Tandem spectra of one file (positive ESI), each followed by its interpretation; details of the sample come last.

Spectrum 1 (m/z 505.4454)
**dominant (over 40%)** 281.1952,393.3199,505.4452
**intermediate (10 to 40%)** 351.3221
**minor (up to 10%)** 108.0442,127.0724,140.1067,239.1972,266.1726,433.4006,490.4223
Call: By mass alone: 140.1067 C8H14NO+, 108.0442 C6H6NO+. No confident formula. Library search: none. RT = 1806 s

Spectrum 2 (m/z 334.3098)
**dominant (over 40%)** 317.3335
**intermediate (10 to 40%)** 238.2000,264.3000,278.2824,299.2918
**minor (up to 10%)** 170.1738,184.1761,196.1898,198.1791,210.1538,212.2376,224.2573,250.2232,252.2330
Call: Tentative composition C22H40NO+. Much of the strong signal is not assigned to this ion. RT = 1774 s

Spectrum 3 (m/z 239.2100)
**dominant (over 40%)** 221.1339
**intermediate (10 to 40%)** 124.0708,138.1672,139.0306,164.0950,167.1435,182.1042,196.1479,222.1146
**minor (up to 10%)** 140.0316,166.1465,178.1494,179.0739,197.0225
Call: The ion is C14H27N2O+. A better scan would help confirm this. Much of the strong signal is not assigned to this ion. RT = 1822 s

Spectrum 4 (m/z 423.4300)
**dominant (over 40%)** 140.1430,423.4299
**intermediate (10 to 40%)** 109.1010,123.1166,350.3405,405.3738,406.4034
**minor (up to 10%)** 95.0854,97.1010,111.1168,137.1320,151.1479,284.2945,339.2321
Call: Precursor loses NH3 to 406.4034. [M+H]+ of C27H54N2O; a weak lead is N-(2,2,6,6-tetramethylpiperidin-4-yl)octadecanamide, CCCCCCCCCCCCCCCCCC(=O)NC1CC(C)(C)NC(C)(C)C1 or something close to it. Estimated probability 0.63. RT = 1647 s.
Possible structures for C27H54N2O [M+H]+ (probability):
  N-(2,2,6,6-tetramethylpiperidin-4-yl)octadecanamide, CCCCCCCCCCCCCCCCCC(=O)NC1CC(C)(C)NC(C)(C)C1: 63%
  none of these: 37%

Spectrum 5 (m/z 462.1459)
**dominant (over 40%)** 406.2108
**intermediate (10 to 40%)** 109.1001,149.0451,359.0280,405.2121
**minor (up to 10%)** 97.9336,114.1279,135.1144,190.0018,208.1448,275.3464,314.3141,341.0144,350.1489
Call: By mass alone: 114.1279 C7H16N+. No confident formula. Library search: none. RT = 1698 s

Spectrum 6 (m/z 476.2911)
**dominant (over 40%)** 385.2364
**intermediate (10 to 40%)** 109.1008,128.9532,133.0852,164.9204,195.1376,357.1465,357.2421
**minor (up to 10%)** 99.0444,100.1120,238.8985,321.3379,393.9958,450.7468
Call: By mass alone: 109.1008 C8H13+, 100.1120 C6H14N+, 99.0444 C5H7O2+. Candidate ion formulas, none certain: C27H43NO4P+ 0.15. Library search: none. RT = 1714 s

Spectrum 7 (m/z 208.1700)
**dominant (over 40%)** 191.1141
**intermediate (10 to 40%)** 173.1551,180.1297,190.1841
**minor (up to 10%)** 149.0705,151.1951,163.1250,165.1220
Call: The ion is C13H22NO+. A better scan would help confirm this. Much of the strong signal is not assigned to this ion. RT = 1688 s

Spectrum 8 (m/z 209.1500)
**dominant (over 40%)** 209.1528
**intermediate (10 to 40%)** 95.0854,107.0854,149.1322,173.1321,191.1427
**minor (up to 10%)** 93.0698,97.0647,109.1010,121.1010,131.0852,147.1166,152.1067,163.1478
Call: By mass alone: 152.1067 C9H14NO+. No confident formula. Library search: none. RT = 1781 s

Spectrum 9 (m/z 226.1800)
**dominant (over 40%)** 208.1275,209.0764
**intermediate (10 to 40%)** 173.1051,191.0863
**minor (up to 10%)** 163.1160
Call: The ion is C13H24NO2+. A better scan would help confirm this. Much of the strong signal is not assigned to this ion. RT = 1779 s

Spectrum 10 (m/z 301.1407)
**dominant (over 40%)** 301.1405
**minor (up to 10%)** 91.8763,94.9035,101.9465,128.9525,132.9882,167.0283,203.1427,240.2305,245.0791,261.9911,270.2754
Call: Precursor loses C4H8 to 245.0791. Ion C16H22NaO4+, likely [M+Na]+ of C16H22O4; structure open. RT = 1823 s

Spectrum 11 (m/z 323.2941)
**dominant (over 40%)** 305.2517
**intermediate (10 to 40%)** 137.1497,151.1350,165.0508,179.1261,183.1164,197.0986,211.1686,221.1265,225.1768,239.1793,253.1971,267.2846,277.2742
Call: The ion is C21H39O2+. A better scan would help confirm this. Much of the strong signal is not assigned to this ion. RT = 1803 s

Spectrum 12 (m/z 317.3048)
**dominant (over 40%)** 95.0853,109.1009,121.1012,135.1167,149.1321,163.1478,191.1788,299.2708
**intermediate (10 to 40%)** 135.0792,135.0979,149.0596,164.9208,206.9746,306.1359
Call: Tentatively the lipid MG O-16:0 (C19H40O3, [M+H]+). Estimated probability 0.59. RT = 1822 s

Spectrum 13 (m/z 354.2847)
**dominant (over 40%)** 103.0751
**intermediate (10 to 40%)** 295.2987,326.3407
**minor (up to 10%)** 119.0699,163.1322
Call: Tentative composition C17H40NO6+. Estimated probability 0.68. RT = 1759 s.
Possible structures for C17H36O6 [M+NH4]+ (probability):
  CCCCOCCOCCOCOCCOCCOCCCC: 30%
  none of these: 70%

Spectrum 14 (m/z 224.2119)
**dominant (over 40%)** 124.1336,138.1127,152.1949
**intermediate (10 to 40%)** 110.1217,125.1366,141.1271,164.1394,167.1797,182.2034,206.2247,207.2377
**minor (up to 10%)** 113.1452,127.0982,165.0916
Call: The ion is C13H26N3+. A better scan would help confirm this. Much of the strong signal is not assigned to this ion. RT = 1665 s

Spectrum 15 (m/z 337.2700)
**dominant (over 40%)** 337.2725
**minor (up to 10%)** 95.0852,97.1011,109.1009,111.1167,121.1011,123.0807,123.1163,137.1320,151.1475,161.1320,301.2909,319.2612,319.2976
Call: Tentative composition C21H37O3+. Estimated probability 0.72. RT = 1832 s

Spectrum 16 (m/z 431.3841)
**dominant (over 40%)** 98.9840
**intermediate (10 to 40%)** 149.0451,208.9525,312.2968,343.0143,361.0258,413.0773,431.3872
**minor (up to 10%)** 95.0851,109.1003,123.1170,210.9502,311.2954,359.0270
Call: By mass alone: 123.1170 C9H15+, 95.0851 C7H11+. No confident formula. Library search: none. RT = 1677 s

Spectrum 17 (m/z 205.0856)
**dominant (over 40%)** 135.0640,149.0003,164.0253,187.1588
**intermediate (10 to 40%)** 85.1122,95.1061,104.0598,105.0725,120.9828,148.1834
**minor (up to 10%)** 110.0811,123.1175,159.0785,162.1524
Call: The ion is C12H13O3+. A better scan would help confirm this. Much of the strong signal is not assigned to this ion. RT = 1686 s

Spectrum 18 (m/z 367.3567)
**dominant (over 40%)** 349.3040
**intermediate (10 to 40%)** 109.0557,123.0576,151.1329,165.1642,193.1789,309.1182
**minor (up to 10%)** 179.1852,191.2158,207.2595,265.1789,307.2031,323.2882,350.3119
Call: Tentative composition C24H47O2+. Much of the strong signal is not assigned to this ion. RT = 1745 s

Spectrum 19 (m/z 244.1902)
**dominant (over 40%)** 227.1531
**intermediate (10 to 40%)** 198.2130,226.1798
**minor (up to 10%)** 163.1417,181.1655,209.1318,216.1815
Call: Precursor loses H2O to 226.1798. Tentative composition C13H26NO3+. RT = 1676 s

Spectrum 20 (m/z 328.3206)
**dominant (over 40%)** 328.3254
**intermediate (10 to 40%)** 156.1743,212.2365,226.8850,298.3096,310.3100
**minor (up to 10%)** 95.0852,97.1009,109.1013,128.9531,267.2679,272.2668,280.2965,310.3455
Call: Precursor loses H2O to 310.3100, CH2O to 298.3096. By mass alone: 156.1743 C10H22N+, 109.1013 C8H13+, 97.1009 C7H13+, 95.0852 C7H11+. Candidate ion formulas, none certain: C20H42NO2+ 0.94. Top candidate: [M+H]+ of C20H41NO2. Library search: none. RT = 1747 s

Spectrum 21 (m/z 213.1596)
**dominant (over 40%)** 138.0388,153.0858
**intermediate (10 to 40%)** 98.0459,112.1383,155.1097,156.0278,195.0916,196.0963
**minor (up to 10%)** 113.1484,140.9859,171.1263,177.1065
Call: The ion is C11H21N2O2+. A better scan would help confirm this. Much of the strong signal is not assigned to this ion. RT = 1806 s

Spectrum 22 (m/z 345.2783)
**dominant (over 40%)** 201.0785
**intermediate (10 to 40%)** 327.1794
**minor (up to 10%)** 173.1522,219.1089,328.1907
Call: The ion is C23H37O2+. A better scan would help confirm this. Much of the strong signal is not assigned to this ion. RT = 1839 s

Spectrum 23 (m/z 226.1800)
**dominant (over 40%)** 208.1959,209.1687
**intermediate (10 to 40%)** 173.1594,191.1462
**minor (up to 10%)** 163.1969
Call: The ion is C13H24NO2+. A better scan would help confirm this. Much of the strong signal is not assigned to this ion. RT = 1669 s

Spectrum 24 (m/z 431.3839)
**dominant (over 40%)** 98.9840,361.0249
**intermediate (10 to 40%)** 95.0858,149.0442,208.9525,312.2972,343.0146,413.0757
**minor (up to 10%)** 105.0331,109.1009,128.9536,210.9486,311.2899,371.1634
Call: By mass alone: 109.1009 C8H13+, 95.0858 C7H11+. No confident formula. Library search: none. RT = 1782 s

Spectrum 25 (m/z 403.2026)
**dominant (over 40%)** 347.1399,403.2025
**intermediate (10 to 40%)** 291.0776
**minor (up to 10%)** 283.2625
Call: Precursor loses C4H8 to 347.1399. Tentative composition C23H32O4P+. Estimated probability 0.60. RT = 1702 s.
Possible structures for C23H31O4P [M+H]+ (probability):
  Cc1cc2c(c(C(C)(C)C)c1)OP(=O)(O)Oc1c(cc(C)cc1C(C)(C)C)C2: 16%
  none of these: 84%

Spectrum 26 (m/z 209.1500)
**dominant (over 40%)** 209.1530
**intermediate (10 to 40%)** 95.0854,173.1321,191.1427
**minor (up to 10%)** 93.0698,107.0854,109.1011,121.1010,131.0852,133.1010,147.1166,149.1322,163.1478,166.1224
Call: No confident formula. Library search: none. RT = 1671 s

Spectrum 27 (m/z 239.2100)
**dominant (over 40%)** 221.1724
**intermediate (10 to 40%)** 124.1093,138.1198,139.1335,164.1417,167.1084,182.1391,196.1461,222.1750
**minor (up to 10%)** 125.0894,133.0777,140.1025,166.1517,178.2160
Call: The ion is C14H27N2O+. A better scan would help confirm this. Much of the strong signal is not assigned to this ion. RT = 1687 s

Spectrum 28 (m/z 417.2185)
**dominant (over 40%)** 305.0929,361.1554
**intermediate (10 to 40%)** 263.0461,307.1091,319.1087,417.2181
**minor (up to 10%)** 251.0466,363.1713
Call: Precursor loses C4H8 to 361.1554. Candidate ion formulas, none certain: C24H34O4P+ 0.22. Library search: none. RT = 1840 s

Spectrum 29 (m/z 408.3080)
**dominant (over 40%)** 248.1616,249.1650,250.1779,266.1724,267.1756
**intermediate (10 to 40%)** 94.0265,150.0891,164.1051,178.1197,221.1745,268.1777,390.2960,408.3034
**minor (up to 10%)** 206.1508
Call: Precursor loses H2O to 390.2960. No confident formula. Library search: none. RT = 1669 s

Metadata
Sample origin: Homo sapiens
Acquired on: LTQ Orbitrap Velos
Sample metadata: material: primary human airway epithelial cells; treatment: mock infection; method: lipidomics, positive mode, LTQ Orbitrap Velos, HSS T3 column; time: 36 h; extract: MPLEx chloroform/methanol, organic phase
Project: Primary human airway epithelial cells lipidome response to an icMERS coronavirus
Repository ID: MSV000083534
